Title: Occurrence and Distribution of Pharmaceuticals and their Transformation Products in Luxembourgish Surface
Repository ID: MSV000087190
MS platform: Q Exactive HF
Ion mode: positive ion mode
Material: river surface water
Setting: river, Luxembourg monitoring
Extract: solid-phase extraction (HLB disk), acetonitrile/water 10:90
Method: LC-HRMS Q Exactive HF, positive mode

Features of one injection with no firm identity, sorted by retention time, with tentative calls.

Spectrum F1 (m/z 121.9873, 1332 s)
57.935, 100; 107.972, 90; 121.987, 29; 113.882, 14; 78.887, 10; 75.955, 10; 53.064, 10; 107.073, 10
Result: Reads as inorganic or metal-containing ion. Estimated probability 0.80.

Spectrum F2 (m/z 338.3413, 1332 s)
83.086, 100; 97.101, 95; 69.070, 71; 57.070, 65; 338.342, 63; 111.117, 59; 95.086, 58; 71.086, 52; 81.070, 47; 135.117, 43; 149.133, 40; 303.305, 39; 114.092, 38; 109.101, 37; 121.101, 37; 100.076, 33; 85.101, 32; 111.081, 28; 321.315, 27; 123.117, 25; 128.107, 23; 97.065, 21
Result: Ion C22H44NO+, likely [M+H]+ of C22H43NO; structure open. Class: Fatty Acyls. Estimated probability 0.95.
Assigned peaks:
338.342 C22H44NO+ precursor
321.315 C22H41O+
303.305 C22H39+
149.133 C11H17+
135.117 C10H15+
128.107 C7H14NO+
123.117 C9H15+
121.101 C9H13+
114.092 C6H12NO+
111.117 C8H15+
111.081 C7H11O+
109.101 C8H13+
100.076 C5H10NO+
97.101 C7H13+
97.065 C6H9O+
95.086 C7H11+
85.101 C6H13+
83.086 C6H11+
81.070 C6H9+
71.086 C5H11+
69.070 C5H9+
57.070 C4H9+

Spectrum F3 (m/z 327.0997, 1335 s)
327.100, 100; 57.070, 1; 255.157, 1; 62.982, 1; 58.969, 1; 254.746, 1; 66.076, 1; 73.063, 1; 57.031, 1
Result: Best ion formula, uncertain: C20H16NaO3+. May be an in-source fragment.

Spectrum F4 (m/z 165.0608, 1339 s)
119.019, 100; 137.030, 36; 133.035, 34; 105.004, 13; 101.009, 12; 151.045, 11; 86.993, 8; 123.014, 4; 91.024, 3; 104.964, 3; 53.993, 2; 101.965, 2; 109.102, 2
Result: Likely magnesium adduct ion: MgC4H13O5+. Estimated probability 0.94.

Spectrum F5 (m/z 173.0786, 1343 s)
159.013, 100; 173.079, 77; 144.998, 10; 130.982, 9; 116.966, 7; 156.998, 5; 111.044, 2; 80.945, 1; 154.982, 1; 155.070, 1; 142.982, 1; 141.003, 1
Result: Best ion formula, uncertain: C6H14NaO4+. Another ion of the same compound would help confirm this.

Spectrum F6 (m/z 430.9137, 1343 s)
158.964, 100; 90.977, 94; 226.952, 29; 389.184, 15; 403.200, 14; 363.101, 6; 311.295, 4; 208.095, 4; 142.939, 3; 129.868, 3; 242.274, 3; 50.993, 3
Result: Likely salt cluster ion: C6H6O12Na7+. Estimated probability 0.84.

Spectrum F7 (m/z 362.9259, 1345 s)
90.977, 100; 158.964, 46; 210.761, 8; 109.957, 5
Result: Reads as inorganic or metal-containing ion. Estimated probability 0.65.

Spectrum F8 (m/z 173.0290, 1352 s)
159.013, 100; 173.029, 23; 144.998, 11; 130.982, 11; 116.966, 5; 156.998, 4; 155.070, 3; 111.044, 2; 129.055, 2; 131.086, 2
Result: Losses from the precursor: C2H4 to 144.998, C3H6 to 130.982.

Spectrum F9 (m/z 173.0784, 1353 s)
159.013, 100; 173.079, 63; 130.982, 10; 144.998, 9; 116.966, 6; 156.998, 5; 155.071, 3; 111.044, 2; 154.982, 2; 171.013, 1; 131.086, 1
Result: Best ion formula, uncertain: C6H14NaO4+. Another ion of the same compound would help confirm this. Some main peaks are unassigned, so the spectrum may be mixed.

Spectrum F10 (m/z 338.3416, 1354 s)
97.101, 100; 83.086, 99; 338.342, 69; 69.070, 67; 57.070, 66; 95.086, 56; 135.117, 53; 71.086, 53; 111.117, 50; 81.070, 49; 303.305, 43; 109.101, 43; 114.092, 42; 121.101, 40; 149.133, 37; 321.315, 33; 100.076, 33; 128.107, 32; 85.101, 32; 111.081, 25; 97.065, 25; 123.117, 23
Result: Ion C22H44NO+, likely [M+H]+ of C22H43NO; structure open. Estimated probability 0.95.
Assigned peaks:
338.342 C22H44NO+ precursor
321.315 C22H41O+
303.305 C22H39+
149.133 C11H17+
135.117 C10H15+
128.107 C7H14NO+
123.117 C9H15+
121.101 C9H13+
114.092 C6H12NO+
111.117 C8H15+
111.081 C7H11O+
109.101 C8H13+
100.076 C5H10NO+
97.101 C7H13+
97.065 C6H9O+
95.086 C7H11+
85.101 C6H13+
83.086 C6H11+
81.070 C6H9+
71.086 C5H11+
69.070 C5H9+
57.070 C4H9+

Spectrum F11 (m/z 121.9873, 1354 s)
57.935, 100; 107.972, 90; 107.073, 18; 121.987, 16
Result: Reads as inorganic or metal-containing ion. Estimated probability 0.80.

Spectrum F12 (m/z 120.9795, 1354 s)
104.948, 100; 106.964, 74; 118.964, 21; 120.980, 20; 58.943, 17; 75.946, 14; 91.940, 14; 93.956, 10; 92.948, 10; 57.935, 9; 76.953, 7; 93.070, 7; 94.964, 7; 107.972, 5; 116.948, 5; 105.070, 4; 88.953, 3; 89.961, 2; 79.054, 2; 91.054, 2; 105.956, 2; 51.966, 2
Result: Reads as inorganic or metal-containing ion. Estimated probability 0.80.

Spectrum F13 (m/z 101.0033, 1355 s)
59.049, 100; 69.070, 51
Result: The ion is C2H6NaOS+. Another ion of the same compound would help confirm this.

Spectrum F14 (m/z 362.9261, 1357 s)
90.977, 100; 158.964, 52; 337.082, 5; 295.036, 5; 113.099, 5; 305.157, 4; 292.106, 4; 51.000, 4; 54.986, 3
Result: Likely salt cluster ion: C5H5O10Na6+. A better scan would help confirm this. Estimated probability 0.92.

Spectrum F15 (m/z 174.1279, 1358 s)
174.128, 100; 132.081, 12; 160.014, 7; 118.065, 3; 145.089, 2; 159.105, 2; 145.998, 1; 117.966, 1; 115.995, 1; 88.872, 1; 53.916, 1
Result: [M+H]+ of C12H15N; best candidate, uncertain: 2,2,4-Trimethyl-1,2-dihydroquinoline, CC1=CC(C)(C)Nc2ccccc21. Estimated probability 0.67.
Candidates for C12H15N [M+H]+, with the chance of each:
2,2,4-Trimethyl-1,2-dihydroquinoline, CC1=CC(C)(C)Nc2ccccc21 0.67
other 0.33
Assigned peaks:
174.128 C12H16N+ precursor
159.105 C11H13N+•
145.089 C10H11N+•
132.081 C9H10N+
118.065 C8H8N+
